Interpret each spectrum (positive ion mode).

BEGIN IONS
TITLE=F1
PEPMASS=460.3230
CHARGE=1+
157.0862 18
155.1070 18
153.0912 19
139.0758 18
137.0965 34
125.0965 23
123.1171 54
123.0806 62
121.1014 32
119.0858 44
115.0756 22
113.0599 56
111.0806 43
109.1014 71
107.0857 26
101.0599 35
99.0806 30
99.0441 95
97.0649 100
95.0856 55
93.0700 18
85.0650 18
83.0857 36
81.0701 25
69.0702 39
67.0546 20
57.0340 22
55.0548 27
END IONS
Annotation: Small ions: 157.0862 C8H13O3+, 155.1070 C9H15O2+, 139.0758 C8H11O2+, 125.0965 C8H13O+, 123.1171 C9H15+, 119.0858 C9H11+, 115.0756 C6H11O2+, 113.0599 C6H9O2+, 111.0806 C7H11O+, 109.1014 C8H13+, 107.0857 C8H11+, 101.0599 C5H9O2+, 99.0806 C6H11O+, 99.0441 C5H7O2+, 97.0649 C6H9O+, 95.0856 C7H11+, 93.0700 C7H9+, 85.0650 C5H9O+, 83.0857 C6H11+, 81.0701 C6H9+, 69.0702 C5H9+, 67.0546 C5H7+, 57.0340 C3H5O+, 55.0548 C4H7+. Tentative formulas, best first: C31H42NO2+ (100% of fragment height). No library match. RT = 5.2 min

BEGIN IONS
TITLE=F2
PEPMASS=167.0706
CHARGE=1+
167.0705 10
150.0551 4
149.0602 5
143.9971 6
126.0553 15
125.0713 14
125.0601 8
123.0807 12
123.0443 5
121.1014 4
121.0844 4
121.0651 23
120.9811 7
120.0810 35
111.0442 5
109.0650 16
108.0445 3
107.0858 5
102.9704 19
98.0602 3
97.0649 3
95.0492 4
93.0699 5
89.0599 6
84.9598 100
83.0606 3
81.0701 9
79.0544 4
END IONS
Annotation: Precursor loses CH2O2 to 121.0651. Small ions: 126.0553 C6H8NO2+, 125.0713 C6H9N2O+, 125.0601 C7H9O2+, 121.0651 C8H9O+, 109.0650 C7H9O+, 107.0858 C8H11+, 93.0699 C7H9+, 89.0599 C4H9O2+, 81.0701 C6H9+. Formula: undetermined. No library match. RT = 0.7 min

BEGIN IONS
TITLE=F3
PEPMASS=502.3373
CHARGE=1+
157.0862 18 C8H13O3+
149.1327 26 C11H17+
141.0915 21 C8H13O2+
139.1123 20 C9H15O+
137.1330 19 C10H17+
137.0966 33
135.1172 28 C10H15+
125.0963 36 C8H13O+
123.1171 80 C9H15+
123.0808 100
121.1015 67
115.0757 23 C6H11O2+
113.0599 64 C6H9O2+
111.0806 36 C7H11O+
109.1014 86 C8H13+
109.0651 27 C7H9O+
107.0857 58 C8H11+
101.0599 41 C5H9O2+
99.0805 35 C6H11O+
99.0442 82 C5H7O2+
97.0649 96 C6H9O+
95.0856 96 C7H11+
85.0649 22 C5H9O+
83.0858 52 C6H11+
83.0493 19 C5H7O+
81.0701 37 C6H9+
69.0703 51 C5H9+
55.0548 23 C4H7+
END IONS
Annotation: Ion C26H48NO8+, likely [M+NH4]+ of C26H44O8; structure open. RT = 5.4 min

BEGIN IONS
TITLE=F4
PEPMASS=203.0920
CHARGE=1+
187.0968 2
170.0894 3
169.0861 68
153.0549 1
151.0756 2
141.0914 10 C8H13O2+ (loss of CH2O3)
135.0444 2
127.0756 6 C7H11O2+ (loss of C2H4O3)
123.0807 24
111.0442 9 C6H7O2+ (loss of C3H8O3)
110.0683 3
109.0650 100 C7H9O+ (loss of C2H6O4)
99.0805 2
81.0701 12 C6H9+
79.0544 2
END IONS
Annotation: Ion formula probably C9H15O5+. This ion alone may not settle the call. RT = 1.2 min

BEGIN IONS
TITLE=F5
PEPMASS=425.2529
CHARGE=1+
179.1067 11 C11H15O2+
149.0965 10 C10H13O+
141.0913 12 C8H13O2+
139.0757 10 C8H11O2+
137.0964 18
135.1172 13 C10H15+
125.0965 14 C8H13O+
123.1171 19 C9H15+
123.0807 100
123.0417 21 C5H8NaO2+
121.1014 39
113.0599 26 C6H9O2+
111.0806 16 C7H11O+
109.1014 33 C8H13+
109.0651 14 C7H9O+
107.0857 16 C8H11+
101.0600 14 C5H9O2+
99.0806 14 C6H11O+
99.0441 39 C5H7O2+
97.0649 47 C6H9O+
95.0855 36 C7H11+
90.9767 11
89.0599 12 C4H9O2+
83.0857 19 C6H11+
81.0701 11 C6H9+
69.0703 11 C5H9+
67.0546 10 C5H7+
55.0548 11 C4H7+
END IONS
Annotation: Ion formula probably C21H38NaO7+. This ion alone may not settle the call. RT = 5.0 min

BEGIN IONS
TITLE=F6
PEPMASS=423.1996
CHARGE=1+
293.1364 21 C14H22NaO5+
220.9347 29
179.0684 21 C8H12NaO3+
177.0892 16 C9H14NaO2+
139.0759 16 C8H11O2+
137.0965 37
137.0577 32 C6H10NaO2+
125.0965 23 C8H13O+
123.1170 26 C9H15+
123.0807 100
123.0418 56 C5H8NaO2+
121.1015 55
121.0627 18 C6H10NaO+
113.0602 35 C6H9O2+
111.0807 33 C7H11O+
109.1014 43 C8H13+
109.0650 15 C7H9O+
107.0857 18 C8H11+
101.0600 18 C5H9O2+
99.0442 39 C5H7O2+
97.0650 56 C6H9O+
95.0857 36 C7H11+
90.9766 34
85.0286 15 C4H5O2+
83.0857 19 C6H11+
81.0702 15 C6H9+
69.0702 25 C5H9+
55.0547 25 C4H7+
END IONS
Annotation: Ion formula probably C20H32NaO8+. RT = 5.1 min

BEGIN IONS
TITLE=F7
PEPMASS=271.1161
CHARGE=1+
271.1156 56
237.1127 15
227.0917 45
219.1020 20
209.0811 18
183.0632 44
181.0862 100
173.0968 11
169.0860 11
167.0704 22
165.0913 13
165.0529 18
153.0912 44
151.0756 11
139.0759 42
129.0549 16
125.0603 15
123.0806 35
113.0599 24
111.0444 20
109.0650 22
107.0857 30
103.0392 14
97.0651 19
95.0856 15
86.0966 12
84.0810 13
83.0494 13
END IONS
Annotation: Small ions: 129.0549 C6H9O3+, 113.0599 C6H9O2+, 111.0444 C6H7O2+, 109.0650 C7H9O+, 107.0857 C8H11+, 103.0392 C4H7O3+, 97.0651 C6H9O+, 95.0856 C7H11+, 86.0966 C5H12N+, 84.0810 C5H10N+, 83.0494 C5H7O+. Formula: undetermined. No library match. RT = 2.1 min

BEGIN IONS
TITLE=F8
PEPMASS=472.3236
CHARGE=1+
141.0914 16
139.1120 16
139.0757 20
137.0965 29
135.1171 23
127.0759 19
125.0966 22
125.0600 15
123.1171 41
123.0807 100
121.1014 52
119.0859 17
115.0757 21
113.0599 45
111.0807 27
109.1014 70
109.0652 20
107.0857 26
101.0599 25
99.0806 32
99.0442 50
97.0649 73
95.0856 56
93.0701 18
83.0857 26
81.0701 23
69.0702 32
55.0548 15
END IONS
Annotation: Small ions: 141.0914 C8H13O2+, 139.1120 C9H15O+, 139.0757 C8H11O2+, 135.1171 C10H15+, 127.0759 C7H11O2+, 125.0966 C8H13O+, 125.0600 C7H9O2+, 123.1171 C9H15+, 119.0859 C9H11+, 115.0757 C6H11O2+, 113.0599 C6H9O2+, 111.0807 C7H11O+, 109.1014 C8H13+, 109.0652 C7H9O+, 107.0857 C8H11+, 101.0599 C5H9O2+, 99.0806 C6H11O+, 99.0442 C5H7O2+, 97.0649 C6H9O+, 95.0856 C7H11+, 93.0701 C7H9+, 83.0857 C6H11+, 81.0701 C6H9+, 69.0702 C5H9+, 55.0548 C4H7+. Formula: undetermined. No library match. RT = 5.2 min

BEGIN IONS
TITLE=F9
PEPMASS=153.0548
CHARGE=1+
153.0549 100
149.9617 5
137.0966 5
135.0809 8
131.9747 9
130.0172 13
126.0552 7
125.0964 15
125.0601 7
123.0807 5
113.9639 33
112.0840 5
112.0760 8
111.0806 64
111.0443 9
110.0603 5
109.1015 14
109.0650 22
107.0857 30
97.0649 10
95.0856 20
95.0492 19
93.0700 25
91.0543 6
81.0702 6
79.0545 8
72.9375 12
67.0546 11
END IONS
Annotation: Ion formula probably C8H9O3+. RT = 2.2 min

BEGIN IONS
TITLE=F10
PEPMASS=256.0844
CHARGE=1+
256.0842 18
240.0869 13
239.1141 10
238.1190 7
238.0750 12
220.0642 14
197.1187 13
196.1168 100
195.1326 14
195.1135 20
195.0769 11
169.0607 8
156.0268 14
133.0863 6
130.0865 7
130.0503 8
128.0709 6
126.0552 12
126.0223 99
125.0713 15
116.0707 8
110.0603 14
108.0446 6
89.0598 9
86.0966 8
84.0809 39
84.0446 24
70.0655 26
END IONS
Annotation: Precursor loses H2O to 238.0750, 2 H2O to 220.0642. Small ions: 133.0863 C6H13O3+, 130.0865 C6H12NO2+, 128.0709 C6H10NO2+, 126.0552 C6H8NO2+, 125.0713 C6H9N2O+, 116.0707 C5H10NO2+, 110.0603 C6H8NO+, 108.0446 C6H6NO+, 89.0598 C4H9O2+, 86.0966 C5H12N+, 84.0809 C5H10N+, 84.0446 C4H6NO+, 70.0655 C4H8N+. Formula: undetermined. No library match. RT = 0.4 min

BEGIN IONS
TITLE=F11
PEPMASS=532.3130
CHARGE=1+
157.0864 13 C8H13O3+
141.0916 14 C8H13O2+
139.0756 22 C8H11O2+
137.0966 28
135.0811 13 C9H11O+
127.0758 13 C7H11O2+
125.0601 15 C7H9O2+
123.1170 16 C9H15+
123.0807 80
121.1015 31
115.0756 35 C6H11O2+
113.0599 43 C6H9O2+
111.0807 41 C7H11O+
109.1014 24 C8H13+
109.0650 29 C7H9O+
107.0857 22 C8H11+
101.0599 27 C5H9O2+
99.0806 23 C6H11O+
99.0442 72 C5H7O2+
97.0649 100 C6H9O+
95.0856 48 C7H11+
93.0701 19 C7H9+
83.0858 13 C6H11+
81.0700 16 C6H9+
74.0967 17 C4H12N+
69.0703 19 C5H9+
67.0547 14 C5H7+
55.0547 15 C4H7+
END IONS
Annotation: Ion formula probably C26H46NO10+. This ion alone may not settle the call. RT = 4.7 min

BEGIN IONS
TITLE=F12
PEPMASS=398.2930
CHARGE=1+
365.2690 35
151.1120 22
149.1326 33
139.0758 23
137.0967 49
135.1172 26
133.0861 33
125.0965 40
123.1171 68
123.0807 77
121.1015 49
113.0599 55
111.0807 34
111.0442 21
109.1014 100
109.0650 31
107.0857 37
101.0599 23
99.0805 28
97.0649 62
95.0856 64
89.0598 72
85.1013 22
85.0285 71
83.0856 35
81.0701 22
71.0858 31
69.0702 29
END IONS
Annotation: Small ions: 151.1120 C10H15O+, 149.1326 C11H17+, 139.0758 C8H11O2+, 135.1172 C10H15+, 133.0861 C6H13O3+, 125.0965 C8H13O+, 123.1171 C9H15+, 113.0599 C6H9O2+, 111.0807 C7H11O+, 111.0442 C6H7O2+, 109.1014 C8H13+, 109.0650 C7H9O+, 107.0857 C8H11+, 101.0599 C5H9O2+, 99.0805 C6H11O+, 97.0649 C6H9O+, 95.0856 C7H11+, 89.0598 C4H9O2+, 85.1013 C6H13+, 85.0285 C4H5O2+, 83.0856 C6H11+, 81.0701 C6H9+, 71.0858 C5H11+, 69.0702 C5H9+. Formula: undetermined. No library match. RT = 5.0 min

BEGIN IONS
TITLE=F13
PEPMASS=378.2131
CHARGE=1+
231.1356 12
157.0860 13 C8H13O3+
137.0965 18
125.0964 12 C8H13O+
125.0600 12 C7H9O2+
123.0807 43
121.1014 14
115.0756 31 C6H11O2+
113.0599 45 C6H9O2+
111.0806 33 C7H11O+
109.1014 14 C8H13+
109.0650 22 C7H9O+
101.0598 33 C5H9O2+
99.0805 35 C6H11O+
99.0442 76 C5H7O2+
97.0649 100 C6H9O+
95.0856 35 C7H11+
95.0492 13 C6H7O+
85.0649 15 C5H9O+
85.0285 14 C4H5O2+
74.0967 14
73.0651 12 C4H9O+
71.0495 17 C4H7O+
69.0702 14 C5H9+
67.0546 12 C5H7+
59.0496 18 C3H7O+
57.0340 17 C3H5O+
55.0548 20 C4H7+
END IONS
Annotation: Ion formula probably C17H32NO8+. RT = 3.6 min

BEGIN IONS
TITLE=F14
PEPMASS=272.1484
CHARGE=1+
255.1228 30 C13H19O5+ (loss of NH3)
239.1279 23
237.1122 54 C13H17O4+ (loss of H2O + NH3)
221.1172 13
219.1017 28 C13H15O3+ (loss of 2 H2O + NH3)
195.1021 50 C11H15O3+ (loss of C2H7NO2)
193.1229 16 C12H17O2+ (loss of CH5NO3)
179.0705 100 C10H11O3+ (loss of C3H11NO2)
177.0913 45 C11H13O2+ (loss of C2H9NO3)
175.1119 12 C12H15O+ (loss of CH7NO4)
169.0860 22 C9H13O3+
167.1068 13 C10H15O2+
153.0912 14 C9H13O2+
151.1120 16 C10H15O+
149.0963 23 C10H13O+
137.0602 19 C8H9O2+
129.0549 23 C6H9O3+
123.0807 97
121.1014 18
115.0756 18 C6H11O2+
113.0598 23 C6H9O2+
111.0806 18 C7H11O+
111.0442 19 C6H7O2+
109.0650 41 C7H9O+
107.0857 16 C8H11+
101.0598 18 C5H9O2+
99.0441 22 C5H7O2+
97.0649 35 C6H9O+
END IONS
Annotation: Ion formula probably C13H22NO5+. RT = 2.6 min

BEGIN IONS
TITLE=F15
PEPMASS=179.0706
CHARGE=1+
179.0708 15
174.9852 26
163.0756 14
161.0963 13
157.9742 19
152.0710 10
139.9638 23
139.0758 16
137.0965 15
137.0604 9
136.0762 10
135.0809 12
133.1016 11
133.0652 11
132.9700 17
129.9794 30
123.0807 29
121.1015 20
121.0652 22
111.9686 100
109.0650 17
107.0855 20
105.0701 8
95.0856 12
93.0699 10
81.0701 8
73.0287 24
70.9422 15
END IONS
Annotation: Composition C10H11O3+; not identified further. Much of the strong signal is not assigned to this ion. RT = 1.6 min

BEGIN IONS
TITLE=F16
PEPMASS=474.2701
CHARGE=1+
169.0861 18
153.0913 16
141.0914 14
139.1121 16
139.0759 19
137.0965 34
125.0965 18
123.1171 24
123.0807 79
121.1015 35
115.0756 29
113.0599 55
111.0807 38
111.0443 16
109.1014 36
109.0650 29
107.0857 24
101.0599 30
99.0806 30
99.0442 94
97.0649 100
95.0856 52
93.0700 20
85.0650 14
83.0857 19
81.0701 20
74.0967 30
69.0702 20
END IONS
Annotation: Tentative formulas, best first: C23H40NO9+ (100% of fragment height). Assuming C23H40NO9+: main product ions: 169.0861 C9H13O3+, 153.0913 C9H13O2+, 141.0914 C8H13O2+, 139.1121 C9H15O+, 139.0759 C8H11O2+, 125.0965 C8H13O+, 123.1171 C9H15+, 115.0756 C6H11O2+, 113.0599 C6H9O2+, 111.0807 C7H11O+, 111.0443 C6H7O2+, 109.1014 C8H13+, 109.0650 C7H9O+, 107.0857 C8H11+, 101.0599 C5H9O2+, 99.0806 C6H11O+, 99.0442 C5H7O2+, 97.0649 C6H9O+, 95.0856 C7H11+, 93.0700 C7H9+, 85.0650 C5H9O+, 83.0857 C6H11+, 81.0701 C6H9+, 69.0702 C5H9+. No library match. RT = 4.7 min

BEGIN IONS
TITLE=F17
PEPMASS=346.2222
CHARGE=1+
346.2232 14 precursor
201.1241 65
185.0814 22 C9H13O4+
183.1021 24 C10H15O3+
181.1227 29 C11H17O2+
169.0863 19 C9H13O3+
167.0705 16 C9H11O3+
153.0549 25 C8H9O3+
141.0914 19 C8H13O2+
139.0758 16 C8H11O2+
125.0600 45 C7H9O2+
123.0807 26
123.0445 12 C7H7O2+
121.1014 37
116.0708 32 C5H10NO2+
111.0442 17 C6H7O2+
109.0649 22 C7H9O+
105.0337 43 C7H5O+
103.0391 24 C4H7O3+
101.0598 14 C5H9O2+
97.1013 100 C7H13+
97.0650 25 C6H9O+
95.0494 12 C6H7O+
86.0966 42 C5H12N+
84.0810 31 C5H10N+
74.0968 54 C4H12N+
72.0811 42 C4H10N+
70.0655 20 C4H8N+
END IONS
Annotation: Ion formula probably C17H32NO6+. This ion alone may not settle the call. RT = 2.1 min

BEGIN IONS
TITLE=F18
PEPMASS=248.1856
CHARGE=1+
145.1017 9 C11H13+
143.1070 9 C8H15O2+
137.0965 26
131.0706 10 C6H11O3+
125.0964 31 C8H13O+
124.1204 11
123.1170 100 C9H15+
123.0806 51
121.1014 26
115.0756 11 C6H11O2+
113.0598 11 C6H9O2+
111.0806 26 C7H11O+
107.0856 43 C8H11+
101.0598 21 C5H9O2+
99.0805 25 C6H11O+
99.0441 13 C5H7O2+
97.0649 26 C6H9O+
95.0856 28 C7H11+
93.0700 13 C7H9+
89.0598 9 C4H9O2+
85.0649 39 C5H9O+
83.0857 15 C6H11+
81.0701 31 C6H9+
71.0495 29 C4H7O+
69.0702 10 C5H9+
69.0338 12 C4H5O+
59.0496 18 C3H7O+
55.0547 10 C4H7+
END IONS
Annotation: Ion C12H26NO4+, likely [M+NH4]+ of C12H22O4; structure open. RT = 3.6 min

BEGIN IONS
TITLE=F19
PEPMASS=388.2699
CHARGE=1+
373.1774 37
332.1338 32
317.1148 88
175.0157 66
149.1326 25 C11H17+
139.1121 26 C9H15O+
137.0964 32
125.0964 32 C8H13O+
123.1171 52 C9H15+
123.0806 90
121.1015 60
115.0755 36 C6H11O2+
113.0599 44 C6H9O2+
111.0806 43 C7H11O+
109.1014 78 C8H13+
109.0650 28 C7H9O+
107.0856 37 C8H11+
101.0599 41 C5H9O2+
99.0805 46 C6H11O+
99.0442 93 C5H7O2+
97.0649 100 C6H9O+
95.0856 62 C7H11+
93.0700 25 C7H9+
85.0650 27 C5H9O+
83.0857 37 C6H11+
81.0702 26 C6H9+
69.0702 43 C5H9+
55.0548 28 C4H7+
END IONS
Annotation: Ion C20H38NO6+, likely [M+NH4]+ of C20H34O6; structure open. RT = 4.7 min

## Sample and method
Source: Mus musculus
Mass spectrometer: Q Exactive
Material: feces
Treatment: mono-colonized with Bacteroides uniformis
Data set: Mono-Colonized GF Reporter Mice
Tags: Germ-free, Mouse
